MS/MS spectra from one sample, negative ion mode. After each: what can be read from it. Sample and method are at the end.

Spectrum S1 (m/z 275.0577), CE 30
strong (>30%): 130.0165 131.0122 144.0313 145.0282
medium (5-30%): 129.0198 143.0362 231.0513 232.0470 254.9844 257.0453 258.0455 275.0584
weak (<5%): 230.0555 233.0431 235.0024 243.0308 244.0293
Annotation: Probably not a sample metabolite as such: nickel adduct ion, NiC12H15N3O-. Retention time: 807 s.

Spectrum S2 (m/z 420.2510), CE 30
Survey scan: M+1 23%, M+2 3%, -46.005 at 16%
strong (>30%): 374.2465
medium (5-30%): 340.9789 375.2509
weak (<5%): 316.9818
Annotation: Composition C22H34N3O5-; not identified further. A better scan would help confirm this. Retention time: 798 s.

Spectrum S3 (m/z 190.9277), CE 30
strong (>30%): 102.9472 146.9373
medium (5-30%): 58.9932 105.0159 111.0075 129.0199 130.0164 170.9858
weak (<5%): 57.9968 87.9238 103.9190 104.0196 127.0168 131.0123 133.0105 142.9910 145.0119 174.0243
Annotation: Reads as inorganic or metal-containing ion. Retention time: 806 s.

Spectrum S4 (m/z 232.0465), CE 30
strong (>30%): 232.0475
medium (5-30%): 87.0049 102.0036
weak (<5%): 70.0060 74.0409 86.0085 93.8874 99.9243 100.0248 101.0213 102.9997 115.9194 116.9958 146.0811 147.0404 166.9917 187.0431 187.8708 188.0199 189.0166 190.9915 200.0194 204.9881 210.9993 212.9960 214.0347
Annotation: Neutral losses: H2O to 214.0347, CH4O to 200.0194. No formula scored well. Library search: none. Retention time: 802 s.

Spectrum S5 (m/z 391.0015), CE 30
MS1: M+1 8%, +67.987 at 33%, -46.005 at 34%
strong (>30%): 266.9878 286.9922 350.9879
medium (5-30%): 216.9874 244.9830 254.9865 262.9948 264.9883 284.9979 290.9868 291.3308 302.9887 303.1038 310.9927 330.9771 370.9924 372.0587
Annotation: Neutral losses: HF to 370.9924, C2H4O2 to 330.9771. No formula scored well. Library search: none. Retention time: 803 s.

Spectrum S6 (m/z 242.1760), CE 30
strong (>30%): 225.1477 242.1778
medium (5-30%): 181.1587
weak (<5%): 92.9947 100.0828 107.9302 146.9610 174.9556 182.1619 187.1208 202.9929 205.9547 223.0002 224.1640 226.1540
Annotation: Neutral losses: NH3 to 225.1477. Tentative formulas, best first: C13H24NO3- 0.95. Top candidate: [M-H]- of C13H25NO3. If C13H24NO3-: fragments: 225.1477 C13H21O3-, 224.1640 C13H22NO2-, 181.1587 C12H21O-. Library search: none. Retention time: 802 s.

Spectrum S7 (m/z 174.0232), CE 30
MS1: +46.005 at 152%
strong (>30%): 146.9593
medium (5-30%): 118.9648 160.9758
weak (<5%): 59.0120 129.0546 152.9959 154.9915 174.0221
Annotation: Reads as inorganic or metal-containing ion. Retention time: 795 s.

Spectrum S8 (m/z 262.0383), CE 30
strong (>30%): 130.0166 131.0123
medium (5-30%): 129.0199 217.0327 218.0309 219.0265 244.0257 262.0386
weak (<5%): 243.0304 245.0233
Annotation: Reads as metal adduct ion. Retention time: 800 s.

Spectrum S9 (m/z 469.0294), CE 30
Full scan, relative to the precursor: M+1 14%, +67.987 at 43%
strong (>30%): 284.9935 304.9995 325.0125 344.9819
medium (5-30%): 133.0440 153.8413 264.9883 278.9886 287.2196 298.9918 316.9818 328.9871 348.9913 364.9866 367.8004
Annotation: Tentative formulas, best first: C17H14N2O12P- 0.34. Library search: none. Retention time: 798 s.

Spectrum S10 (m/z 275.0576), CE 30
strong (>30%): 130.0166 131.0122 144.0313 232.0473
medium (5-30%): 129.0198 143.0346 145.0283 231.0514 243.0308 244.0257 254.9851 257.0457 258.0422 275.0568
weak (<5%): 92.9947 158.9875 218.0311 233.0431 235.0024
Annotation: Probably not a sample metabolite as such: nickel adduct ion, NiC12H15N3O-. Retention time: 796 s.

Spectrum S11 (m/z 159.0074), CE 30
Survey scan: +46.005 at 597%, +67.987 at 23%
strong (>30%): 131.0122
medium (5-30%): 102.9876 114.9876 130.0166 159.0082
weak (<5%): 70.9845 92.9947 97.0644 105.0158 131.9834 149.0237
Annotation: Neutral losses: CO to 131.0122. Ion C9H3O3-, likely [M-H]- of C9H4O3; structure open. Retention time: 811 s.

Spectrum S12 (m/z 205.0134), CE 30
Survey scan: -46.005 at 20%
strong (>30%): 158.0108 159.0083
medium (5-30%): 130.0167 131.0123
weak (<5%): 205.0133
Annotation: Neutral losses: C2H2O3 to 131.0123. Best ion formula, uncertain: C10H5O5-. This ion alone may not settle the call. Retention time: 799 s.

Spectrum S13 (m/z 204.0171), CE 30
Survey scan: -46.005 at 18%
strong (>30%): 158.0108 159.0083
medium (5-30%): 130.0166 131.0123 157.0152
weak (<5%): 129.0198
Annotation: Neutral losses: CH2O2 to 158.0108, C2H2O3 to 130.0166. No formula scored well. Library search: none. Retention time: 809 s.

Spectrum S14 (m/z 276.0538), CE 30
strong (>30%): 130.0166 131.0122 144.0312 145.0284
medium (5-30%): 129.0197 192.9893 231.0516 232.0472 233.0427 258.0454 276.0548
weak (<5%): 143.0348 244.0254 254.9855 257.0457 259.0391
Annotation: Tentative formulas, best first: C13H11ClN3O2- 0.25. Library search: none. Retention time: 798 s.

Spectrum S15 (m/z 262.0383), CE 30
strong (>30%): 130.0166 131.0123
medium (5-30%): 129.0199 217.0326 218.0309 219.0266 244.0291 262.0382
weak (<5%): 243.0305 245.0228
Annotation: Reads as metal adduct ion. Retention time: 811 s.

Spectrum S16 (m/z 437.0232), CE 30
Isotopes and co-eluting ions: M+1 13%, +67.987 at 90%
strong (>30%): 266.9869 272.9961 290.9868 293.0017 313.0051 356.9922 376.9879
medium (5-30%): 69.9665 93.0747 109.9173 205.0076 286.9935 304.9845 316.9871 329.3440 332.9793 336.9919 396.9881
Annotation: Tentative formulas, best first: C16H13N4O7S2- 0.14. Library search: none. Retention time: 804 s.

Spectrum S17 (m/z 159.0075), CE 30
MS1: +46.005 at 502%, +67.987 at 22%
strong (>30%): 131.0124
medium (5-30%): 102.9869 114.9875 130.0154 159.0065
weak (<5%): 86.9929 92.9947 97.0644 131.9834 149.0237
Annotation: Neutral losses: CO to 131.0124. Ion C9H3O3-, likely [M-H]- of C9H4O3; structure open. Retention time: 799 s.

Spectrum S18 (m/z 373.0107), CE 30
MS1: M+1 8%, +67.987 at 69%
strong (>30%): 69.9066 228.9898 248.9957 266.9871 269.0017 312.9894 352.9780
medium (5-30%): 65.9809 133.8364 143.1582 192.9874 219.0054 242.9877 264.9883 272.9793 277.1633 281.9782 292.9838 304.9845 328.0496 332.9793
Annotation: Reads as metal adduct ion. Retention time: 804 s.

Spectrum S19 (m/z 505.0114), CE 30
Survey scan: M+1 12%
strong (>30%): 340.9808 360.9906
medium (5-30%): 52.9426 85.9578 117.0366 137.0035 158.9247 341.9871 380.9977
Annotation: Reads as inorganic or metal-containing ion. A better scan would help confirm this. Retention time: 806 s.

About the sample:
Source: Homo sapiens
Acquired on: Agilent 6545 QTOF
This injection: material: breast cancer cells; genotype: control (empty vector); strain: MDA-MB-231; extract: 80% methanol; chromatography: Reversed phase; Agilent InfityLab Poroshell 120 SB-C18 (100 x 2.1mm, 2.7um)
Study: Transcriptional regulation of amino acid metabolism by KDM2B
